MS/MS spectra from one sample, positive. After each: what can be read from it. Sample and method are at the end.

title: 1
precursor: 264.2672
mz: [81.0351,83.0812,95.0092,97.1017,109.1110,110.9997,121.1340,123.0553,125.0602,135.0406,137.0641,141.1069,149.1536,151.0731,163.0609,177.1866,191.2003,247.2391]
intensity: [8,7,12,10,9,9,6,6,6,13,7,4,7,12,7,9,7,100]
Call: Tentative composition C18H34N+. Retention time: 24.6 min.

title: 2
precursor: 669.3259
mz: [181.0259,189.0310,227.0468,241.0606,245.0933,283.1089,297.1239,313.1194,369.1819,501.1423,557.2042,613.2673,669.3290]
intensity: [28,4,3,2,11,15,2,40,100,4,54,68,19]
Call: Neutral losses: C4H8 to 613.2673. Candidate ion formulas, none certain: C41H46N2NaO5+, score 0.33. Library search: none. Retention time: 25.5 min.

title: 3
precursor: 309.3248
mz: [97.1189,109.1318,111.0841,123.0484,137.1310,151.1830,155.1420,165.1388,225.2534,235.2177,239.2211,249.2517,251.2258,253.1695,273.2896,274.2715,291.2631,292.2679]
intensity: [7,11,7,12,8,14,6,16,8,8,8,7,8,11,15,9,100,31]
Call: Tentative composition C20H41N2+. This ion alone may not settle the call. Some main peaks are unassigned, so the spectrum may be mixed. Retention time: 25.5 min.

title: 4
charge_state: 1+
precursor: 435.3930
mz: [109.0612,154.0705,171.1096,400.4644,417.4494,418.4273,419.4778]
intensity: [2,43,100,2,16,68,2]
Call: Tentative composition C27H51N2O2+. This scan alone may not settle the call. Some main peaks are unassigned, so the spectrum may be mixed. Retention time: 26.1 min.

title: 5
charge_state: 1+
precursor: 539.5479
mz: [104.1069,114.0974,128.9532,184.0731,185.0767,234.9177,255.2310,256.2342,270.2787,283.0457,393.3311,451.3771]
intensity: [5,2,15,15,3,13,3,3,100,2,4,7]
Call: Fragments: 270.2787 C17H36NO+, 104.1069 C5H14NO+. Tentative composition C34H71N2O2+. Retention time: 26.2 min.

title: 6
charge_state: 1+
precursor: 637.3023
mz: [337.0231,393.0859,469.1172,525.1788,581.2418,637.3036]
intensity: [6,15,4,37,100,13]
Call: Neutral losses: C4H8 to 581.2418. Candidate ion formulas, none certain: C29H49O15+, score 0.69. If right, neutral C29H48O15, [M+H]+. Assuming C29H49O15+: fragments: 581.2418 C25H41O15+, 525.1788 C21H33O15+, 393.0859 C11H21O15+. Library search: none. Retention time: 26.3 min.

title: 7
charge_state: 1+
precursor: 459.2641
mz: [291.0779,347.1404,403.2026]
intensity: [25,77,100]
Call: Neutral losses: C4H8 to 403.2026. Fragments: 403.2026 C23H32O4P+, 347.1404 C19H24O4P+, 291.0779 C15H16O4P+. Tentative composition C27H40O4P+. Retention time: 26.7 min.

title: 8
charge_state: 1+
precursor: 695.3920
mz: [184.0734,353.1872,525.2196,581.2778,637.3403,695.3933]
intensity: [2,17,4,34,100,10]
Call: Candidate ion formulas, none certain: C32H59N2O14+, score 0.21. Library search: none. Retention time: 26.8 min.

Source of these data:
Species: Homo sapiens
Mass spectrometer: LTQ Orbitrap Velos
Study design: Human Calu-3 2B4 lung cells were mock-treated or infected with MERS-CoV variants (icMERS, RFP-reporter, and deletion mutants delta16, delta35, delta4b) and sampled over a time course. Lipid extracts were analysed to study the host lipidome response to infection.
Time: 18 hours
Material: Calu-3 2B4 cells
Method: lipidomics, positive mode
Treatment: MERS-CoV delta16 mutant infection
Dataset: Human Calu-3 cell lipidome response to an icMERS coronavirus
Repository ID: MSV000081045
